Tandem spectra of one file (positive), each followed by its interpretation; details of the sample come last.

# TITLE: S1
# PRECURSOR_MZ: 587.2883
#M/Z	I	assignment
87.0417	21
89.0598	36
90.0631	16
102.0653	18	C3H8N3O+
111.0707	9
117.0868	21
124.0796	10
133.0846	34
146.0948	25
155.1031	13
168.1053	11
175.0967	10
177.1124	32
188.1042	10
199.0929	9	C5H15N2O6+
199.1238	15	C13H15N2+
221.1396	23
232.1188	9	C10H18NO5+
248.7912	9
253.1296	16	C11H17N4O3+
254.1352	9	C8H20N3O6+
267.1517	9
272.1563	12	C21H20+•
283.1852	9	C11H27N2O6+
291.1530	9	C12H23N2O6+
299.1366	61	C17H19N2O3+
300.1433	27	C14H22NO6+
317.1649	11	C21H21N2O+
329.8694	11
342.6959	9
428.7729	9
536.6275	11
566.1483	10
581.3624	10
585.2832	11
587.2823	100	C33H39N4O6+ precursor
//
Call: Best ion formula, uncertain: C33H39N4O6+. This scan alone may not settle the call. Confidence 0.78. It comes off at 4.5 min.
Chance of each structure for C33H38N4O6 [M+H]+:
CC=C1C(=Cc2[nH]c(C=c3[nH]c(=CC4=NC(=O)C(CC)=C4C)c(C)c3CCC(=O)O)c(CCC(=O)O)c2C)N=C(O)C1C, p=0.10
not listed, p=0.90

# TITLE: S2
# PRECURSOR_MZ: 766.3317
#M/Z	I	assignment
89.0586	12
117.0895	7
124.0808	9
133.0861	43
134.8842	7
135.1279	9
145.1027	10
175.1378	8
188.1021	8	C7H14N3O3+
190.1228	7	C12H16NO+
192.1109	8	C8H15N3NaO+
203.1286	8	C10H19O4+
221.1381	12
236.9293	7
252.1368	8
255.0031	7
260.1479	9
347.1097	17
353.1736	9
353.2158	8	C16H33O8+
356.0775	7
374.2248	7	C15H33N3NaO6+
383.0877	16
384.0773	7
387.3756	8
458.1551	8
485.2940	8
525.2793	10
593.3557	8
660.6962	8
731.4512	8
734.3110	19
735.3004	22
748.4449	16
763.4367	8
766.3302	100	C41H49N3NaO10+ precursor
//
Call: Tentatively COC1C=COC2(C)Oc3c(C)c(O)c4c(O)c(c5c(nc6cc(C)ccn65)c4c3C2=O)NC(=O)C(C)=CC=CC(C)C(O)C(C)C(O)C(C)C(O)C1C (C41H49N3O10, [M+Na]+). Another ion of the same compound would help confirm this. Confidence 0.66. It comes off at 4.5 min.

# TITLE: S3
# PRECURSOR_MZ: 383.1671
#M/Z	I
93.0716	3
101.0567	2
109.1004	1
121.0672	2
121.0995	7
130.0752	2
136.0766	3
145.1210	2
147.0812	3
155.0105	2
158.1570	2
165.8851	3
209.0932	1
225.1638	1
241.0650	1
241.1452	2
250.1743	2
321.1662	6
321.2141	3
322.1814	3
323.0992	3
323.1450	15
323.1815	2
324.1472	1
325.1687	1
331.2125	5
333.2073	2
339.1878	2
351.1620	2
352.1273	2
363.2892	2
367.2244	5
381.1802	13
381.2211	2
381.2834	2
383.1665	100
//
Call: Best ion formula, uncertain: C17H28NaO8+. It comes off at 4.6 min.

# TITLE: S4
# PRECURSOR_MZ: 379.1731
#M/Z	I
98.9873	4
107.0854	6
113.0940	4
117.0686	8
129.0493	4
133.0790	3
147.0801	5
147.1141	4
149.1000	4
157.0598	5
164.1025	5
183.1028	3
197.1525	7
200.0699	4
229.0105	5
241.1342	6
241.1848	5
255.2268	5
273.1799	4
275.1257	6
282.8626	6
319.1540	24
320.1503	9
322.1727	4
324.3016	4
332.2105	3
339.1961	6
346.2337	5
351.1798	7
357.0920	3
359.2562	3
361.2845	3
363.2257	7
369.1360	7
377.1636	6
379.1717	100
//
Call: Composition C18H28NaO7+; not identified further. This scan alone may not settle the call. It comes off at 4.5 min.

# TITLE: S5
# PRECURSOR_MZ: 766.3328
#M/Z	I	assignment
89.0600	24
117.0887	12
124.0817	11
133.0840	12
155.0979	8
164.1098	4
177.1145	17
185.7799	4
188.1046	5	C10H15NNaO+
190.1265	4
199.1209	4	C11H16N2Na+
204.0728	5	C8H11N3NaO2+
212.1288	8	C11H18NO3+
236.1325	5
307.1830	4
309.1856	5	C21H25O2+
311.1884	5	C20H25NO2+•
347.1022	12
358.2004	4
369.0840	12
383.0862	8
384.0979	7
385.1075	5
395.2007	4
413.9553	6
488.1575	5	C28H23N3NaO4+
576.7386	7
594.2154	9	C29H35N2NaO10+•
621.2711	4
634.8793	4
677.2399	5
680.2969	20
734.3059	16	C40H45N3NaO9+ loss of CH4O
735.2997	15
764.4686	7
766.3347	100	C41H49N3NaO10+ precursor
//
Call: Tentatively COC1C=COC2(C)Oc3c(C)c(O)c4c(O)c(c5c(nc6cc(C)ccn65)c4c3C2=O)NC(=O)C(C)=CC=CC(C)C(O)C(C)C(O)C(C)C(O)C1C (C41H49N3O10, [M+Na]+). Another ion of the same compound would help confirm this. Confidence 0.65. It comes off at 4.5 min.

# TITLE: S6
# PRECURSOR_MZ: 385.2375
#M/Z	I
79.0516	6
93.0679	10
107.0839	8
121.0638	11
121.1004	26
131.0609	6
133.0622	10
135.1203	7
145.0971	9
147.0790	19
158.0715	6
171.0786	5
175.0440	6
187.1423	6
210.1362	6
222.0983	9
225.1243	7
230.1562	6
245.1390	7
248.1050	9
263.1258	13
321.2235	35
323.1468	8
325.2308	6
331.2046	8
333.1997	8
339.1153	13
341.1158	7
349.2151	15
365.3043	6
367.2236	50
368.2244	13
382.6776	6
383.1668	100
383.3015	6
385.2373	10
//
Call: Composition C24H33O4+; not identified further. It comes off at 4.6 min.

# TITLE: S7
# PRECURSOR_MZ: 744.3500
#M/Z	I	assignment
89.0576	10
124.0811	4
151.0733	6
163.1128	7
177.1097	5
191.1060	7	C12H15O2+
265.1645	5	C12H25O6+
362.1115	13	C20H16N3O4+
694.3149	10	C40H44N3O8+ loss of CH6O2
712.2408	6
712.3251	100	C40H46N3O9+ loss of CH4O
713.3250	44	C40H47N3O9+•
714.3265	13
744.3499	4	C41H50N3O10+ precursor
//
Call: Tentatively COC1C=COC2(C)Oc3c(C)c(O)c4c(O)c(c5c(nc6cc(C)ccn65)c4c3C2=O)NC(=O)C(C)=CC=CC(C)C(O)C(C)C(O)C(C)C(O)C1C (C41H49N3O10, [M+H]+). Confidence 0.68. It comes off at 4.5 min.
Chance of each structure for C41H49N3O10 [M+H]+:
COC1C=COC2(C)Oc3c(C)c(O)c4c(O)c(c5c(nc6cc(C)ccn65)c4c3C2=O)NC(=O)C(C)=CC=CC(C)C(O)C(C)C(O)C(C)C(O)C1C, p=0.68
not listed, p=0.32

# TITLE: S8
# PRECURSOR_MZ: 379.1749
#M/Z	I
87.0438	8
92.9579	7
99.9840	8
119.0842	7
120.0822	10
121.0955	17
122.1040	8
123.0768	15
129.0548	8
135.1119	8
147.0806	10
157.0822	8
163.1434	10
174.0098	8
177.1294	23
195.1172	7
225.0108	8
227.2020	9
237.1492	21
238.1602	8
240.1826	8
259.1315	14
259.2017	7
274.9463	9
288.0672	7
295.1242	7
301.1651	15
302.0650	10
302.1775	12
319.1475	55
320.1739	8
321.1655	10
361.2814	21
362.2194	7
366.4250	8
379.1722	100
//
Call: Low-mass fragments fit 163.1434 C7H19N2O2+, 135.1119 C5H15N2O2+, 129.0548 C6H9O3+, 87.0438 C4H7O2+. It comes off at 4.6 min.

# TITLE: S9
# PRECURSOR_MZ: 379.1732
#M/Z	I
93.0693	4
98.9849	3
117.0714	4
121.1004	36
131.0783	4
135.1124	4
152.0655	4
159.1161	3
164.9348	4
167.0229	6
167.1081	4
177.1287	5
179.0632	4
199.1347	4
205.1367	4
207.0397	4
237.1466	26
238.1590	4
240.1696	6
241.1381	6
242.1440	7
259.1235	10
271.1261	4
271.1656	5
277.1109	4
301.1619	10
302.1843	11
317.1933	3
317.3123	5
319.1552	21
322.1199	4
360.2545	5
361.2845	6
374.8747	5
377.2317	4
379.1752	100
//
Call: Low-mass fragments fit 159.1161 C12H15+, 135.1124 C5H15N2O2+, 121.1004 C9H13+, 93.0693 C7H9+. It comes off at 4.6 min.

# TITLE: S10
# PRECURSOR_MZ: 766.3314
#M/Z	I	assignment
80.0565	9
85.8658	6
89.0586	36
102.0652	7	C3H8N3O+
117.0898	10
124.0808	18
131.0699	10	C6H11O3+
133.0863	71
134.0871	6
155.0983	7
166.0882	14
168.1052	9
177.1102	31
190.1235	7
199.1290	13
214.2134	7
221.1373	18
232.1313	7
243.1515	16
265.1573	7
276.1529	12	C9H23N3NaO5+
277.0893	6	C9H18NaO8+
353.2150	7	C16H33O8+
369.0821	21
383.0885	7
449.4674	7
613.3881	7
624.0125	6
681.2968	6
705.2120	6
734.3044	17	C40H45N3NaO9+ loss of CH4O
735.3088	9	C40H46N3NaO9+•
753.9588	7
759.9920	6
762.0771	6
766.3339	100	C41H49N3NaO10+ precursor
//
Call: Tentatively COC1C=COC2(C)Oc3c(C)c(O)c4c(O)c(c5c(nc6cc(C)ccn65)c4c3C2=O)NC(=O)C(C)=CC=CC(C)C(O)C(C)C(O)C(C)C(O)C1C (C41H49N3O10, [M+Na]+). Another ion of the same compound would help confirm this. Confidence 0.64. It comes off at 4.5 min.

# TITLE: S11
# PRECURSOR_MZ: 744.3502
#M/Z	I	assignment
80.0541	14
87.0431	11	C4H7O2+
89.0599	52
95.0481	5	C6H7O+
102.0687	8
117.0880	7
124.0798	30
131.0681	5
133.0853	50
134.0873	13
146.0905	11
151.0740	8
155.0967	7
168.1075	14
175.0965	5	C8H15O4+
177.1113	40
188.0964	6
190.1180	12	C7H16N3O3+
191.1090	8
199.1254	21
203.1424	7	C14H19O+
219.1205	6
221.1386	24
231.1405	6
233.0684	5
235.8125	4
254.1438	9
265.1639	10	C12H25O6+
309.1895	11	C14H29O7+
362.1169	12
694.3183	7
695.3206	9
712.3224	100	C40H46N3O9+ loss of CH4O
713.3282	51	C40H47N3O9+•
714.3303	16
744.3596	5
//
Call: Tentatively COC1C=COC2(C)Oc3c(C)c(O)c4c(O)c(c5c(nc6cc(C)ccn65)c4c3C2=O)NC(=O)C(C)=CC=CC(C)C(O)C(C)C(O)C(C)C(O)C1C (C41H49N3O10, [M+H]+). This scan alone may not settle the call. Confidence 0.65. It comes off at 4.5 min.
Chance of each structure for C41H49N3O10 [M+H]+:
COC1C=COC2(C)Oc3c(C)c(O)c4c(O)c(c5c(nc6cc(C)ccn65)c4c3C2=O)NC(=O)C(C)=CC=CC(C)C(O)C(C)C(O)C(C)C(O)C1C, p=0.65
not listed, p=0.35

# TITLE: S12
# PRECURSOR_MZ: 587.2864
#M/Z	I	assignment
80.0535	8
81.0735	4
87.0434	4	C4H7O2+
89.0594	26
102.0658	13	C3H8N3O+
103.0335	4
124.0785	15
131.0678	9
133.0854	31
144.0741	5
146.0930	13	C5H12N3O2+
155.0926	9	C6H11N4O+
177.1112	25
190.1235	7	C12H16NO+
195.0954	4
199.1231	5	C13H15N2+
221.1378	6
240.1248	6	C15H16N2O+•
253.1293	6	C11H17N4O3+
254.1411	5	C16H18N2O+•
265.1389	4	C10H21N2O6+
271.8128	4
280.1640	4	C14H22N3O3+
299.1375	37	C17H19N2O3+
300.1408	21	C12H20N4O5+•
374.2285	5
418.2606	5
441.2432	6	C30H33O3+ loss of C3H6N4O3
443.0359	7
454.2277	4	C32H28N3+ loss of CH11NO6
465.2224	5	C26H31N3O5+•
567.3642	4
584.3985	5
585.2703	6
585.3124	5
587.2859	100	C33H39N4O6+ precursor
//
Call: C33H39N4O6+; most likely C33H38N4O6 as [M+H]+. No structure assigned. Likely class: Tetrapyrroles and derivatives. Confidence 0.75. It comes off at 4.5 min.
Chance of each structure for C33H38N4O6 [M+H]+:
C=CC1=C(C)C(=O)NC1=Cc1[nH]c(Cc2[nH]c(CC3NC(=O)C(C=C)=C3C)c(C)c2CCC(=O)O)c(CCC(=O)O)c1C, p=0.30
not listed, p=0.70

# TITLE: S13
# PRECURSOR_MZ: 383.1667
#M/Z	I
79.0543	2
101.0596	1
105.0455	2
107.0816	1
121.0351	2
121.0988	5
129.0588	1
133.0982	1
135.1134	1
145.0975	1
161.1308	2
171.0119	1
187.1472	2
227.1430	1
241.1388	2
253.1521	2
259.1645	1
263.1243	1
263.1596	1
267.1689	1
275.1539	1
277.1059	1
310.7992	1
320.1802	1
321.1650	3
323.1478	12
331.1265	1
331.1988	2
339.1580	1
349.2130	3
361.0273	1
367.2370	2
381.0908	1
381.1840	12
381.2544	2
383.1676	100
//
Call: Best ion formula, uncertain: C17H28NaO8+. This scan alone may not settle the call. It comes off at 4.6 min.

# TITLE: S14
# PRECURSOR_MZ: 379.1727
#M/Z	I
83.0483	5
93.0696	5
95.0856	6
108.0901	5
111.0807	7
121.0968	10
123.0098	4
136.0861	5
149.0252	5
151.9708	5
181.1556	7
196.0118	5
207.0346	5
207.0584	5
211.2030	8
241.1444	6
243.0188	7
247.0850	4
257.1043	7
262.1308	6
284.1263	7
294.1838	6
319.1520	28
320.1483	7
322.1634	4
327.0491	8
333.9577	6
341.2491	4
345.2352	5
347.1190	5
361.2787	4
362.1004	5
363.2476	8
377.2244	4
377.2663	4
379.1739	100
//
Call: Best ion formula, uncertain: C20H27O7+. This scan alone may not settle the call. It comes off at 4.5 min.

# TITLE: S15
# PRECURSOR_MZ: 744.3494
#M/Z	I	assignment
89.0584	10
102.0692	4
117.0891	4
123.0796	6	C8H11O+
124.0812	6
133.0844	19
151.0712	7	C4H11N2O4+
163.1125	8
177.1115	13
179.1057	5	C11H15O2+
191.1044	5
199.1241	7
221.1364	8
265.1635	5	C12H25O6+
362.1166	7
694.3134	12	C40H44N3O8+ loss of CH6O2
712.3236	100	C40H46N3O9+ loss of CH4O
713.3273	54	C40H47N3O9+•
714.3337	13
744.3463	7	C41H50N3O10+ precursor
//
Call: Tentatively COC1C=COC2(C)Oc3c(C)c(O)c4c(O)c(c5c(nc6cc(C)ccn65)c4c3C2=O)NC(=O)C(C)=CC=CC(C)C(O)C(C)C(O)C(C)C(O)C1C (C41H49N3O10, [M+H]+). This scan alone may not settle the call. Confidence 0.66. It comes off at 4.5 min.
Chance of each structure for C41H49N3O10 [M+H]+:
COC1C=COC2(C)Oc3c(C)c(O)c4c(O)c(c5c(nc6cc(C)ccn65)c4c3C2=O)NC(=O)C(C)=CC=CC(C)C(O)C(C)C(O)C(C)C(O)C1C, p=0.66
not listed, p=0.34

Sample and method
Sample origin: Homo sapiens
Instrument: maXis
Study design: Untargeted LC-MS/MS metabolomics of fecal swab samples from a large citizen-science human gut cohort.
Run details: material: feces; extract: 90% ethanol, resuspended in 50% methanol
Project: AmericanGut3K dataset
Keywords: Fecal
